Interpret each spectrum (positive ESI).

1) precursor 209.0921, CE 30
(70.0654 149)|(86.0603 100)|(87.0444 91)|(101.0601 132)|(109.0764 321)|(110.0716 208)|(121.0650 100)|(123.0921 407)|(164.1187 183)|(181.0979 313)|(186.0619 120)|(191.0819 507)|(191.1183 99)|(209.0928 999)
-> Mass differences fit H2O to 191.0819, CO to 181.0979, C3H2O3 to 123.0921. Peaks explained: 191.0819 C10H11N2O2+, 181.0979 C9H13N2O2+, 123.0921 C7H11N2+, 109.0764 C6H9N2+, 101.0601 C5H9O2+, 70.0654 C4H8N+. Likely formula C10H12N2O3 ([M+H]+, ion C10H13N2O3+). (p = 0.81).

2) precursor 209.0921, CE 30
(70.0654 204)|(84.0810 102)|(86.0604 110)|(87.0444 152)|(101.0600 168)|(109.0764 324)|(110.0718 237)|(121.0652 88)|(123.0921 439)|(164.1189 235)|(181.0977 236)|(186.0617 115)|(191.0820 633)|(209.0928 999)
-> Mass differences fit H2O to 191.0820, CO to 181.0977, C3H2O3 to 123.0921. Assigned ions: 191.0820 C10H11N2O2+, 181.0977 C9H13N2O2+, 123.0921 C7H11N2+, 109.0764 C6H9N2+. Likely formula C10H12N2O3 ([M+H]+, ion C10H13N2O3+). (p = 0.81).

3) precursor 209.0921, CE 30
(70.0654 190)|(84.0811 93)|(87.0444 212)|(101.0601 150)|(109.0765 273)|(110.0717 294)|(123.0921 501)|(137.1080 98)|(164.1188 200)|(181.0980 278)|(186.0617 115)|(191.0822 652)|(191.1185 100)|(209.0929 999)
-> Mass differences fit H2O to 191.0822, CO to 181.0980, C3H2O3 to 123.0921. Assigned ions: 191.0822 C10H11N2O2+, 181.0980 C9H13N2O2+, 123.0921 C7H11N2+, 109.0765 C6H9N2+. Likely formula C10H12N2O3 ([M+H]+, ion C10H13N2O3+). (p = 0.81).

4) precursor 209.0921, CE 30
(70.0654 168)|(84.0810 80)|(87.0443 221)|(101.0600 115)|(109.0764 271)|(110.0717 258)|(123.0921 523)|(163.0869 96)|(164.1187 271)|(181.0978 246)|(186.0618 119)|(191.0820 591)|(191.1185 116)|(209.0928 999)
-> Mass differences fit H2O to 191.0820, CO to 181.0978, CH2O2 to 163.0869, C3H2O3 to 123.0921. Assigned ions: 191.0820 C10H11N2O2+, 181.0978 C9H13N2O2+, 123.0921 C7H11N2+, 109.0764 C6H9N2+. Likely formula C10H12N2O3 ([M+H]+, ion C10H13N2O3+). (p = 0.82).

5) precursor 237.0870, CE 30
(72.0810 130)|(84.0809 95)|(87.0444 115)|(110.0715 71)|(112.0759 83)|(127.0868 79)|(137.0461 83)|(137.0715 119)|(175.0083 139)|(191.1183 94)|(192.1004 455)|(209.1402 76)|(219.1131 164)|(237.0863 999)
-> Fragments with one fitting formula: 137.0715 C7H9N2O+, 87.0444 C4H7O2+, 72.0810 C4H10N+. Formula: undetermined. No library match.

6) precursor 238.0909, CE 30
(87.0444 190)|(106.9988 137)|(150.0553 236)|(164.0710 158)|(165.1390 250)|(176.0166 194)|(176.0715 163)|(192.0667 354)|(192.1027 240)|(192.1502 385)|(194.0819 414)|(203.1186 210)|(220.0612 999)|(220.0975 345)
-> Fragments with one fitting formula: 87.0444 C4H7O2+. Formula: undetermined. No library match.

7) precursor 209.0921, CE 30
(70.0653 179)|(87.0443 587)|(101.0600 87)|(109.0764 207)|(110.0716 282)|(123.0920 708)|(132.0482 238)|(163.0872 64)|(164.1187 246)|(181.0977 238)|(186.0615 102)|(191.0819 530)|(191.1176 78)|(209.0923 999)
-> Mass differences fit H2O to 191.0819, CO to 181.0977, C3H2O3 to 123.0920. Assigned ions: 191.0819 C10H11N2O2+, 123.0920 C7H11N2+, 87.0443 C4H7O2+. Likely formula C10H12N2O3 ([M+H]+, ion C10H13N2O3+). (p = 0.81).

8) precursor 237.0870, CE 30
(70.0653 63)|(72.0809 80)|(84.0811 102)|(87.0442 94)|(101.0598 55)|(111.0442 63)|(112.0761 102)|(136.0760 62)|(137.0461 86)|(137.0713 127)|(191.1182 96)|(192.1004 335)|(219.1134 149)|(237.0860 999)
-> Fragments with one fitting formula: 137.0713 C7H9N2O+, 112.0761 C6H10NO+, 84.0811 C5H10N+. Often a marker: 84.0811 (lysine or pipecolate immonium); isomers are possible. Formula: undetermined. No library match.

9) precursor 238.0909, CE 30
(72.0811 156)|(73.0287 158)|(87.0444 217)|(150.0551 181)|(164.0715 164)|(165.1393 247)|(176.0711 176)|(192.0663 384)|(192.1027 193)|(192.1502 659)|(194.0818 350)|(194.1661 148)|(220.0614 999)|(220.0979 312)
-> Fragments with one fitting formula: 87.0444 C4H7O2+, 73.0287 C3H5O2+, 72.0811 C4H10N+. Formula: undetermined. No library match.

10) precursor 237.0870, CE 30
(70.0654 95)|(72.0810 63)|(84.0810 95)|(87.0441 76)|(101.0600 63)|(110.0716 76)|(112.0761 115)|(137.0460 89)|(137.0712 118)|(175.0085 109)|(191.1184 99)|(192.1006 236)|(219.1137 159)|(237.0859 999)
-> Fragments with one fitting formula: 112.0761 C6H10NO+, 84.0810 C5H10N+, 70.0654 C4H8N+. Often a marker: 84.0810 (lysine or pipecolate immonium), 70.0654 (proline immonium); isomers are possible. Formula: undetermined. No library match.

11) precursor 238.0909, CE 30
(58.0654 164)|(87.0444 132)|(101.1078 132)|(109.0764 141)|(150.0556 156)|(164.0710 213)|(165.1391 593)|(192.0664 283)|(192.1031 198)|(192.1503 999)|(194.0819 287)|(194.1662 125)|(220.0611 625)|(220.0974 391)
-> Fragments with one fitting formula: 87.0444 C4H7O2+, 58.0654 C3H8N+. Formula: undetermined. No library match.

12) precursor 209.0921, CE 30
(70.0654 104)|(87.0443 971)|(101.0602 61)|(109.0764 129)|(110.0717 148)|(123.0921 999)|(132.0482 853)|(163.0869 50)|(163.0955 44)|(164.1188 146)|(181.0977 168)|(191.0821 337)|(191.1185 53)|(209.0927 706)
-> Mass differences fit H2O to 191.0821, CO to 181.0977, C3H2O3 to 123.0921. Best ion formula, uncertain: C10H13N2O3+. This scan alone may not settle the call. (p = 0.89).

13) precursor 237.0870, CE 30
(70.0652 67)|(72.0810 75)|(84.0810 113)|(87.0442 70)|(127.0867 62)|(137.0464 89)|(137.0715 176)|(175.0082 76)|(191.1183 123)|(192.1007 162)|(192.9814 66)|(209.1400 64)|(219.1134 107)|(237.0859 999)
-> Fragments with one fitting formula: 137.0715 C7H9N2O+, 84.0810 C5H10N+, 72.0810 C4H10N+. Often a marker: 84.0810 (lysine or pipecolate immonium); isomers are possible. Formula: undetermined. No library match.

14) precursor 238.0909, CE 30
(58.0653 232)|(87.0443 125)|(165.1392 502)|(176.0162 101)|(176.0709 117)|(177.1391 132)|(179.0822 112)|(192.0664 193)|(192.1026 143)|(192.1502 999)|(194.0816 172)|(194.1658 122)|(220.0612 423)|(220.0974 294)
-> Fragments with one fitting formula: 87.0443 C4H7O2+, 58.0653 C3H8N+. Formula: undetermined. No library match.

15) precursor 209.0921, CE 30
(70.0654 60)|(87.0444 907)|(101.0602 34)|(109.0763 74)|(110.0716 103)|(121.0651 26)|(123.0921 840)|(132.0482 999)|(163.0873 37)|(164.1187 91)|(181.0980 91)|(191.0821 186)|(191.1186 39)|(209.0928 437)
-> Mass differences fit H2O to 191.0821, C3H2O3 to 123.0921. Best ion formula, uncertain: C10H13N2O3+. This scan alone may not settle the call. (p = 0.85).

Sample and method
Mass spectrometer: Thermo Orbitrap Exploris 480
Run details: clinical group: ME/CFS patient; material: feces; extract: 50% methanol, C18 solid phase extraction; condition: MECFS; sample source: Fecal sample; chromatography: Reversed phase; CORTECS UPLC T3 (50 x 2.1mm, 1.6um)
Project: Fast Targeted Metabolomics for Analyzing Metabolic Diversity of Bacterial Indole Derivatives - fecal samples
